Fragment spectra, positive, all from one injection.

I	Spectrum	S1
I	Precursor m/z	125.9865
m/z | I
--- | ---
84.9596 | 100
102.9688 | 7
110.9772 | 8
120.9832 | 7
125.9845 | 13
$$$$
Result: Likely calcium adduct ion: CaC3H4NO2+. A better scan would help confirm this. Confidence 0.85. RT 17 s.

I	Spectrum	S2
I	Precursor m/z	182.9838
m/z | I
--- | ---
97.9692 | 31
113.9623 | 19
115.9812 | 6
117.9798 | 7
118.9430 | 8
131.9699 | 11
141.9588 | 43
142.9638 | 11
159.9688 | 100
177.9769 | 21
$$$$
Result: Likely inorganic or metal-containing ion. Confidence 0.80. RT 36 s.

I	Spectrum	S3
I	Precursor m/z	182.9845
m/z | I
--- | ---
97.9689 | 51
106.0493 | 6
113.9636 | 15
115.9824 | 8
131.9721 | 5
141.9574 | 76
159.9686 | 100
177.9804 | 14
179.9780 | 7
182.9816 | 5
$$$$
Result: Likely inorganic or metal-containing ion. Confidence 0.80. RT 16 s.

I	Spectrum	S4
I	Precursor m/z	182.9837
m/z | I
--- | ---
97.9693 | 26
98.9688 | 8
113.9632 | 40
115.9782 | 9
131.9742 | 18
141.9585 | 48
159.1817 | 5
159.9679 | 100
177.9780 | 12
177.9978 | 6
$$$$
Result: Likely inorganic or metal-containing ion. Confidence 0.80. RT 33 s.

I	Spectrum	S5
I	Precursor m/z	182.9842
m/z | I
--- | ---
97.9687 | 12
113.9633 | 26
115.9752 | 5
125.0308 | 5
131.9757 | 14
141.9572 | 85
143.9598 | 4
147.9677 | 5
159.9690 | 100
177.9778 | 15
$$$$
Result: Likely inorganic or metal-containing ion. Confidence 0.80. RT 23 s.

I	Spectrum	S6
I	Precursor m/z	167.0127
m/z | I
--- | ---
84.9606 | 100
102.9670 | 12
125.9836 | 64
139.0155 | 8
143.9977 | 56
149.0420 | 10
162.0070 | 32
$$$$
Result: Likely inorganic or metal-containing ion. Confidence 0.80. RT 28 s.

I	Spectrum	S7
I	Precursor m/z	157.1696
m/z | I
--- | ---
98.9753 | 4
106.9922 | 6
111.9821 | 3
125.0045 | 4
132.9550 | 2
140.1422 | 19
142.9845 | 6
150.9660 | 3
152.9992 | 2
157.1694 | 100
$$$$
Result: Neutral losses: NH3 to 140.1422. Low-mass fragments fit 140.1422 C9H18N+. Formula: undetermined. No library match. RT 16 s.

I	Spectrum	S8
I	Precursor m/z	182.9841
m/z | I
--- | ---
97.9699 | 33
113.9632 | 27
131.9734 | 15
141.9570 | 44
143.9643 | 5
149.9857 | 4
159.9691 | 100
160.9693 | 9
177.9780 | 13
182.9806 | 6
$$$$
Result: Likely inorganic or metal-containing ion. Confidence 0.80. RT 20 s.

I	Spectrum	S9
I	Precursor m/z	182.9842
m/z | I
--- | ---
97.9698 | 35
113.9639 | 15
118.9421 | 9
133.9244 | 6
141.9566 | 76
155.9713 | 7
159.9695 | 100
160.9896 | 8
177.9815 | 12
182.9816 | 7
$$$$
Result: Likely inorganic or metal-containing ion. Confidence 0.80. RT 32 s.

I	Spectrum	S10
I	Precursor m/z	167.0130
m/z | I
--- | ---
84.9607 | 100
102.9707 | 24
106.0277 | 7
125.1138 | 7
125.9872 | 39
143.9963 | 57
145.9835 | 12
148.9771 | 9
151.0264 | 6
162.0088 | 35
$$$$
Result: Likely inorganic or metal-containing ion. Confidence 0.80. RT 25 s.

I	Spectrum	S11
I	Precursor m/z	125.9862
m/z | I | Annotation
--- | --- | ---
84.9615 | 100 | CH3Cl2+ (loss of C2H3N)
99.0018 | 7 | 
99.0815 | 4 | 
102.9741 | 28 | 
$$$$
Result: Ion formula probably C3H6Cl2N+. A better scan would help confirm this. Confidence 0.68. RT 20 s.

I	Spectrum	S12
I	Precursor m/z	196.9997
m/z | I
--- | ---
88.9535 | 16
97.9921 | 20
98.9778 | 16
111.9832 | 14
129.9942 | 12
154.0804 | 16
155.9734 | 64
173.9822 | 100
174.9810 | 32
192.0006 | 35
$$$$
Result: Likely inorganic or metal-containing ion. Confidence 0.80. RT 34 s.

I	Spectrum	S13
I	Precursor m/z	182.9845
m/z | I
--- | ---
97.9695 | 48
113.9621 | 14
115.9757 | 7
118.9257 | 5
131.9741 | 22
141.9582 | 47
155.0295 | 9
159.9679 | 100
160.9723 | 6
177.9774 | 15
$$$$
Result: Likely inorganic or metal-containing ion. Confidence 0.80. RT 21 s.

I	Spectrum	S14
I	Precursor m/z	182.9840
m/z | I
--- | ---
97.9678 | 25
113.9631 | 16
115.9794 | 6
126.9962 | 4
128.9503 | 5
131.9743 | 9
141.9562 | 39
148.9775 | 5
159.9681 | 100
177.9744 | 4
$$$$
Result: Likely inorganic or metal-containing ion. Confidence 0.80. RT 22 s.

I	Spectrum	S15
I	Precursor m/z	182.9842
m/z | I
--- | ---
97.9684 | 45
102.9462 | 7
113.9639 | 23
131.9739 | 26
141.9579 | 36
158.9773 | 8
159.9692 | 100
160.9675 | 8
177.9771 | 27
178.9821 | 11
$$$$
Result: Likely inorganic or metal-containing ion. Confidence 0.80. RT 17 s.

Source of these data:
MS platform: maXis
Run type: blank
Method: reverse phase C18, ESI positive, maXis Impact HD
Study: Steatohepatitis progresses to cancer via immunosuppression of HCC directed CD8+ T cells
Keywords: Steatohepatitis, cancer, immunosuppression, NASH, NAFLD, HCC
